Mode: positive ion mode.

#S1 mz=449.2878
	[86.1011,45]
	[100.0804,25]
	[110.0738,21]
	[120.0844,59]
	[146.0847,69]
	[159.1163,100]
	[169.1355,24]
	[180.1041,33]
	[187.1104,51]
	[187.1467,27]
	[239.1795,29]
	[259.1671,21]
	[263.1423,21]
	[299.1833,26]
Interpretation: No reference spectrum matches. Formula: undetermined. Elutes at 3.7 min.

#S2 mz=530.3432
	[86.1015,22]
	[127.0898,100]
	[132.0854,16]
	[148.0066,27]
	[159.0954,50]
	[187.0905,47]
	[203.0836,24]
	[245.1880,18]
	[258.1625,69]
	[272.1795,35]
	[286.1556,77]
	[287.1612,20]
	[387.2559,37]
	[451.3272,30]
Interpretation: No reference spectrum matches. Formula: undetermined. Elutes at 4.5 min.

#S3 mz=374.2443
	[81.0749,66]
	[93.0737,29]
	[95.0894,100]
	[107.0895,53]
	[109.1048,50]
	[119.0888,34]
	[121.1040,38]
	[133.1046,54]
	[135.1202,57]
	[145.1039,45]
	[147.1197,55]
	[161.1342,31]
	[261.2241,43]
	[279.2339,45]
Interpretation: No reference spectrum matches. Formula: undetermined. Elutes at 4.6 min.

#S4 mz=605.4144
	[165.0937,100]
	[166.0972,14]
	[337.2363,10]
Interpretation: Likely formula C35H56O8 ([M+H]+, ion C35H57O8+). Much of the strong signal is not assigned to this ion. Elutes at 7.5 min.

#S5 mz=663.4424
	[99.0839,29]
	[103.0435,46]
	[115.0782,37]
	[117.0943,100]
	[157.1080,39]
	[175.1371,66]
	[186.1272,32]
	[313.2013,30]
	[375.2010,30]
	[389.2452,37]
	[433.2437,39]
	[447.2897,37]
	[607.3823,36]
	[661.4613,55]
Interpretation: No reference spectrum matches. Formula: undetermined. Neutral losses: C4H8 to 607.3823. Elutes at 8.3 min.

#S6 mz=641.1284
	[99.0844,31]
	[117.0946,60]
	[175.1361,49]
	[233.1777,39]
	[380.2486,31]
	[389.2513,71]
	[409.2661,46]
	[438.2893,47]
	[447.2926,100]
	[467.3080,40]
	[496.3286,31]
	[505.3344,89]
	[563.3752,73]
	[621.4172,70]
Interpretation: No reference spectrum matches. Formula: undetermined. Elutes at 10.8 min.

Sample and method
Organism: Mus musculus
Mass spectrometer: impact
Sample: method: LC-MS C18 positive ESI, maXis Impact; health: healthy; material: feces; latitude and longitude as deposited: 32.84 N, 117.26 W; infection phase: post; treatment: uninfected control; time: day 7 post-infection; extract: 50% methanol
Tags: Chagas, fecal, Trypanosoma cruzi
Accession: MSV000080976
